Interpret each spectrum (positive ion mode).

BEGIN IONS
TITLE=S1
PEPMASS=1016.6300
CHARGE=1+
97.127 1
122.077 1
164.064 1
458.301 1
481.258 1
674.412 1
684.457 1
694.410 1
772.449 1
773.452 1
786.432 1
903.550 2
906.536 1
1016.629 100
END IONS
Likely formula C50H87N7O13 ([M+Na]+, ion C50H87N7NaO13+). This scan alone may not settle the call. Estimated probability 0.74. Eluted at 2.7 min.
Possible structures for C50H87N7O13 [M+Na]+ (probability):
- Lipopeptide NO, CC(C)CCCCCCC1CC(=O)NC(CCC(=O)O)C(=O)NC(CC(C)C)C(=O)NC(CC(C)C)C(=O)NC(C(C)C)C(=O)NC(CC(=O)O)C(=O)NC(CC(C)C)C(=O)NC(CC(C)C)C(=O)O1 (33%)
- CCCCCCCCCC1CC(=O)NC(CCC(=O)O)C(=O)NC(CC(C)C)C(=O)NC(CC(C)C)C(=O)NC(C(C)C)C(=O)NC(CC(=O)O)C(=O)NC(CC(C)C)C(=O)NC(CC(C)C)C(=O)O1 (13%)
- none of these (54%)

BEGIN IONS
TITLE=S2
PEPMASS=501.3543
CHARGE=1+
84.043 5 C4H6NO+
102.054 15 C4H8NO2+
130.048 4
132.103 2
172.060 2
240.227 7
241.238 3
342.261 7 C19H36NO4+
343.266 3
370.257 100 C20H36NO5+
371.266 24
372.260 3
373.278 3
483.341 3
501.352 18 C26H49N2O7+ precursor
END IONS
Likely formula C26H48N2O7 ([M+H]+, ion C26H49N2O7+). This scan alone may not settle the call. Estimated probability 0.91. Eluted at 2.3 min.

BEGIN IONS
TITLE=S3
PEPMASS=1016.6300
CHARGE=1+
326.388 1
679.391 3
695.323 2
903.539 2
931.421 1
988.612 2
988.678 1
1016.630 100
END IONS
Ion formula probably C50H87N7NaO13+. This scan alone may not settle the call. Estimated probability 0.71. Eluted at 2.7 min.
Possible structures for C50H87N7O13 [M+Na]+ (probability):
- Lipopeptide NO, CC(C)CCCCCCC1CC(=O)NC(CCC(=O)O)C(=O)NC(CC(C)C)C(=O)NC(CC(C)C)C(=O)NC(C(C)C)C(=O)NC(CC(=O)O)C(=O)NC(CC(C)C)C(=O)NC(CC(C)C)C(=O)O1 (29%)
- CCCCCCCCCC1CC(=O)NC(CCC(=O)O)C(=O)NC(CC(C)C)C(=O)NC(CC(C)C)C(=O)NC(C(C)C)C(=O)NC(CC(=O)O)C(=O)NC(CC(C)C)C(=O)NC(CC(C)C)C(=O)O1 (11%)
- none of these (60%)

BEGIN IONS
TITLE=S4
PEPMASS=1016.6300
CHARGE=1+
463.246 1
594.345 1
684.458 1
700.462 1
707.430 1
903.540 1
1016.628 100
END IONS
Likely formula C50H87N7O13 ([M+Na]+, ion C50H87N7NaO13+). This scan alone may not settle the call. Estimated probability 0.72. Eluted at 2.6 min.
Possible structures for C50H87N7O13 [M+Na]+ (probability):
- Lipopeptide NO, CC(C)CCCCCCC1CC(=O)NC(CCC(=O)O)C(=O)NC(CC(C)C)C(=O)NC(CC(C)C)C(=O)NC(C(C)C)C(=O)NC(CC(=O)O)C(=O)NC(CC(C)C)C(=O)NC(CC(C)C)C(=O)O1 (30%)
- CCCCCCCCCC1CC(=O)NC(CCC(=O)O)C(=O)NC(CC(C)C)C(=O)NC(CC(C)C)C(=O)NC(C(C)C)C(=O)NC(CC(=O)O)C(=O)NC(CC(C)C)C(=O)NC(CC(C)C)C(=O)O1 (13%)
- none of these (57%)

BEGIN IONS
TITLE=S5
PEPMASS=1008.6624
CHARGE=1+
86.095 1 C5H12N+
297.170 1
320.820 1
423.345 1
427.314 1
455.315 1
480.800 1
494.314 1
551.393 1
552.392 1
685.449 2
736.492 1
746.451 1
764.480 1
816.404 1
865.626 1
940.958 1
1008.662 100 C51H90N7O13+ precursor
END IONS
Ion formula probably C51H90N7O13+. This scan alone may not settle the call. Estimated probability 0.72. Eluted at 2.7 min.

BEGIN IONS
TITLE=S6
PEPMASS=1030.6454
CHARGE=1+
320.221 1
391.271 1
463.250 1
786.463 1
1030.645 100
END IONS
[M+Na]+ of C51H89N7O13; a weak lead is Surfactin A, CC(C)CCCCCCCC1CC(=O)NC(CCC(=O)O)C(=O)NC(CC(C)C)C(=O)NC(CC(C)C)C(=O)NC(C(C)C)C(=O)NC(CC(=O)O)C(=O)NC(CC(C)C)C(=O)NC(CC(C)C)C(=O)O1 or something close to it. This scan alone may not settle the call. Estimated probability 0.52. Eluted at 2.7 min.
Possible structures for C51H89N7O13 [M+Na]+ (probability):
- Surfactin A, CC(C)CCCCCCCC1CC(=O)NC(CCC(=O)O)C(=O)NC(CC(C)C)C(=O)NC(CC(C)C)C(=O)NC(C(C)C)C(=O)NC(CC(=O)O)C(=O)NC(CC(C)C)C(=O)NC(CC(C)C)C(=O)O1 (52%)
- CCC(C)CCCCCCC1CC(=O)NC(CCC(=O)O)C(=O)NC(CC(C)C)C(=O)NC(CC(C)C)C(=O)NC(C(C)C)C(=O)NC(CC(=O)O)C(=O)NC(CC(C)C)C(=O)NC(CC(C)C)C(=O)O1 (10%)
- none of these (38%)

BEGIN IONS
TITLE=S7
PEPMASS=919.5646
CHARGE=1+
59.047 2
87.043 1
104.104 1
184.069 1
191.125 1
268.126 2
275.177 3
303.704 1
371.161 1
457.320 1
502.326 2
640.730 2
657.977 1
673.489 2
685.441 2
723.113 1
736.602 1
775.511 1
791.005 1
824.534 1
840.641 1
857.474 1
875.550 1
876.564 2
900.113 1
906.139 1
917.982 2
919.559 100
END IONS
Neutral losses: HNCO to 876.564. By mass alone: 87.043 C4H7O2+. Eluted at 2.3 min.

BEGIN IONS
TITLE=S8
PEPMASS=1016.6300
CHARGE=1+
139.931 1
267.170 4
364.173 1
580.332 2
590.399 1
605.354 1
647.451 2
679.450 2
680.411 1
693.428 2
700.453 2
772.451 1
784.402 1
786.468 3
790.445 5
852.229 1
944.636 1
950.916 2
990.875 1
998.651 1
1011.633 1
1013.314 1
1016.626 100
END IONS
Likely formula C50H87N7O13 ([M+Na]+, ion C50H87N7NaO13+). This scan alone may not settle the call. Estimated probability 0.72. Eluted at 2.7 min.
Possible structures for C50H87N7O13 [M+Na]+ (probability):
- Lipopeptide NO, CC(C)CCCCCCC1CC(=O)NC(CCC(=O)O)C(=O)NC(CC(C)C)C(=O)NC(CC(C)C)C(=O)NC(C(C)C)C(=O)NC(CC(=O)O)C(=O)NC(CC(C)C)C(=O)NC(CC(C)C)C(=O)O1 (30%)
- CCCCCCCCCC1CC(=O)NC(CCC(=O)O)C(=O)NC(CC(C)C)C(=O)NC(CC(C)C)C(=O)NC(C(C)C)C(=O)NC(CC(=O)O)C(=O)NC(CC(C)C)C(=O)NC(CC(C)C)C(=O)O1 (13%)
- none of these (57%)

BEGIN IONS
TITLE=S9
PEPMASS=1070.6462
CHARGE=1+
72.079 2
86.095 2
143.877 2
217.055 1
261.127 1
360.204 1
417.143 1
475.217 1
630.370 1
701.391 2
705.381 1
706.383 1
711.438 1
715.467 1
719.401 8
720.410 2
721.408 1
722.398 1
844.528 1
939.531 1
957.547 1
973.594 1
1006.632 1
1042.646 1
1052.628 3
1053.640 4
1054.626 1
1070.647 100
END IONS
Neutral losses: CO to 1042.646, CH2O2 + H2O to 1006.632. By mass alone: 86.095 C5H12N+, 72.079 C4H10N+. Often a marker: 86.095 (leucine or isoleucine immonium); isomers are possible. Eluted at 2.6 min.

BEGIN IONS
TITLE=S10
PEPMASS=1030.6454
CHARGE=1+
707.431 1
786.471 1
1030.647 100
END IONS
[M+Na]+ of C51H89N7O13; a weak lead is Surfactin A, CC(C)CCCCCCCC1CC(=O)NC(CCC(=O)O)C(=O)NC(CC(C)C)C(=O)NC(CC(C)C)C(=O)NC(C(C)C)C(=O)NC(CC(=O)O)C(=O)NC(CC(C)C)C(=O)NC(CC(C)C)C(=O)O1 or something close to it. This scan alone may not settle the call. Estimated probability 0.53. Eluted at 2.7 min.
Possible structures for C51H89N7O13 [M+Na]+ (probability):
- Surfactin A, CC(C)CCCCCCCC1CC(=O)NC(CCC(=O)O)C(=O)NC(CC(C)C)C(=O)NC(CC(C)C)C(=O)NC(C(C)C)C(=O)NC(CC(=O)O)C(=O)NC(CC(C)C)C(=O)NC(CC(C)C)C(=O)O1 (53%)
- CCC(C)CCCCCCC1CC(=O)NC(CCC(=O)O)C(=O)NC(CC(C)C)C(=O)NC(CC(C)C)C(=O)NC(C(C)C)C(=O)NC(CC(=O)O)C(=O)NC(CC(C)C)C(=O)NC(CC(C)C)C(=O)O1 (10%)
- none of these (37%)

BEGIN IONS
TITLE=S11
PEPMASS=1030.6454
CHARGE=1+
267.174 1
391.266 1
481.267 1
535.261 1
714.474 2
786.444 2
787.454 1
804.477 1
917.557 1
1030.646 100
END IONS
[M+Na]+ of C51H89N7O13; a weak lead is Surfactin A, CC(C)CCCCCCCC1CC(=O)NC(CCC(=O)O)C(=O)NC(CC(C)C)C(=O)NC(CC(C)C)C(=O)NC(C(C)C)C(=O)NC(CC(=O)O)C(=O)NC(CC(C)C)C(=O)NC(CC(C)C)C(=O)O1 or something close to it. This scan alone may not settle the call. Estimated probability 0.52. Eluted at 2.7 min.
Possible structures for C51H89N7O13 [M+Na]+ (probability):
- Surfactin A, CC(C)CCCCCCCC1CC(=O)NC(CCC(=O)O)C(=O)NC(CC(C)C)C(=O)NC(CC(C)C)C(=O)NC(C(C)C)C(=O)NC(CC(=O)O)C(=O)NC(CC(C)C)C(=O)NC(CC(C)C)C(=O)O1 (52%)
- CCC(C)CCCCCCC1CC(=O)NC(CCC(=O)O)C(=O)NC(CC(C)C)C(=O)NC(CC(C)C)C(=O)NC(C(C)C)C(=O)NC(CC(=O)O)C(=O)NC(CC(C)C)C(=O)NC(CC(C)C)C(=O)O1 (10%)
- none of these (38%)

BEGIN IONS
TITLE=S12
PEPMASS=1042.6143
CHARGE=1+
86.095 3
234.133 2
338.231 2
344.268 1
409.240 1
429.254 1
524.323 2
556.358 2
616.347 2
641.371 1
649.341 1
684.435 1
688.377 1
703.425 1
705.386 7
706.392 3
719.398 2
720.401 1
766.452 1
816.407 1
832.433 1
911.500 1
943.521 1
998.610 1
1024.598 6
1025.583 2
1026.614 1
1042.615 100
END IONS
Neutral losses: NH3 to 1025.583, H2O to 1024.598. By mass alone: 86.095 C5H12N+. Often a marker: 86.095 (leucine or isoleucine immonium); isomers are possible. Eluted at 2.4 min.

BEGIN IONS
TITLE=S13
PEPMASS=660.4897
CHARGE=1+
57.070 29 C4H9+
85.096 8
89.059 100 C4H9O2+
133.084 52
170.204 4
177.103 19
213.104 11
238.117 21
271.835 25
323.993 3
475.243 4
475.514 4
495.260 28
570.184 4
573.259 7
END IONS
Ion formula probably C32H70NO12+. This scan alone may not settle the call. Estimated probability 0.72. Eluted at 2.3 min.
Possible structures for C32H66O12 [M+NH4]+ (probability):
- CCCCCCCCCCOCCOCCOCCOCCOCCOCCOCCOCCOCCOCCOCCO (13%)
- none of these (87%)

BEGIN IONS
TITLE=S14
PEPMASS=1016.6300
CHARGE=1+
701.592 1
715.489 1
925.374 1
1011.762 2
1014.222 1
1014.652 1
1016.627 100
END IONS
Ion formula probably C50H87N7NaO13+. This scan alone may not settle the call. Eluted at 2.7 min.

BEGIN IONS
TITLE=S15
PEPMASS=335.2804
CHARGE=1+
55.055 28 C4H7+
57.070 100 C4H9+
71.084 29 C5H11+
73.064 6 C4H9O+
85.098 8
87.108 10
89.059 34
191.105 19
237.216 7
END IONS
Likely formula C18H38O5 ([M+H]+, ion C18H39O5+). Likely class: Organooxygen compounds. Estimated probability 0.83. Eluted at 2.4 min.
Possible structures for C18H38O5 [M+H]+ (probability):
- 2-[2-[2-(2-decoxyethoxy)ethoxy]ethoxy]ethanol, CCCCCCCCCCOCCOCCOCCOCCO (18%)
- 1-[2-[2-[2-(2-butoxyethoxy)ethoxy]ethoxy]ethoxy]hexane, CCCCCCOCCOCCOCCOCCOCCCC (5%)
- 2-[2-[2-[2-(4-methylnonoxy)ethoxy]ethoxy]ethoxy]ethanol, CCCCCC(C)CCCOCCOCCOCCOCCO (3%)
- none of these (74%)

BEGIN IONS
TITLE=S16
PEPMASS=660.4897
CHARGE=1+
71.083 10
87.040 5
117.091 11 C6H13O2+
133.082 34
221.138 4 C10H21O5+
270.210 4
273.239 13 C16H33O3+
546.371 20
555.396 19
643.375 2
643.457 21 C32H67O12+ (NH3 lost)
657.289 11
660.488 100 C32H70NO12+ precursor
END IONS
Ion formula probably C32H70NO12+. This scan alone may not settle the call. Estimated probability 0.74. Eluted at 2.3 min.

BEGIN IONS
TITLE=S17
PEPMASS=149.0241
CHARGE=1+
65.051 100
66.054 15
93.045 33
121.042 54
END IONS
Ion formula probably C8H5O3+. This scan alone may not settle the call. Some main peaks are unassigned, so the spectrum may be mixed. Eluted at 2.5 min.

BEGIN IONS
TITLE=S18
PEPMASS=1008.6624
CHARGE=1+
68.098 1
84.045 2 C4H6NO+
86.097 3 C5H12N+
199.177 1
245.186 1 C12H25N2O3+
308.250 1
324.206 1 C20H26N3O+
326.176 1
441.279 2
455.302 1
459.273 2
553.352 1
568.392 3
625.427 1
667.435 1
671.437 2
683.431 2
685.455 7
686.448 10
687.443 2
895.575 1
896.569 2
982.644 1 C49H88N7O13+ (C2H2 lost)
990.628 4
990.663 3
991.642 1
993.666 1
1008.661 100 C51H90N7O13+ precursor
END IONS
Ion formula probably C51H90N7O13+. Estimated probability 0.59. Eluted at 2.7 min.
Possible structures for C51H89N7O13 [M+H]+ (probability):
- Surfactin A, CC(C)CCCCCCCC1CC(=O)NC(CCC(=O)O)C(=O)NC(CC(C)C)C(=O)NC(CC(C)C)C(=O)NC(C(C)C)C(=O)NC(CC(=O)O)C(=O)NC(CC(C)C)C(=O)NC(CC(C)C)C(=O)O1 (21%)
- CCC(C)CCCCCCC1CC(=O)NC(CCC(=O)O)C(=O)NC(CC(C)C)C(=O)NC(CC(C)C)C(=O)NC(C(C)C)C(=O)NC(CC(=O)O)C(=O)NC(CC(C)C)C(=O)NC(CC(C)C)C(=O)O1 (4%)
- none of these (75%)

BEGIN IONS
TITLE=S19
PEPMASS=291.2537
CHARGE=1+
57.069 66 C4H9+
69.031 26
71.083 49
83.086 5 C6H11+
84.088 11
85.101 54 C6H13+
89.060 100
135.115 17 C10H15+
151.096 7 C6H15O4+
181.045 25
218.125 4
258.180 4
END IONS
Likely 2-[2-(2-decoxyethoxy)ethoxy]ethanol, CCCCCCCCCCOCCOCCOCCO or a close isomer (C16H34O4, [M+H]+). Likely class: Organooxygen compounds. Estimated probability 0.75. Eluted at 2.4 min.
Possible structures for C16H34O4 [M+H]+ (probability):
- 2-[2-(2-decoxyethoxy)ethoxy]ethanol, CCCCCCCCCCOCCOCCOCCO (75%)
- none of these (25%)

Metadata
Species: Antarctic bacteria
Acquired on: Agilent QTOF
Medium: M1
Treatment: untreated control
Study: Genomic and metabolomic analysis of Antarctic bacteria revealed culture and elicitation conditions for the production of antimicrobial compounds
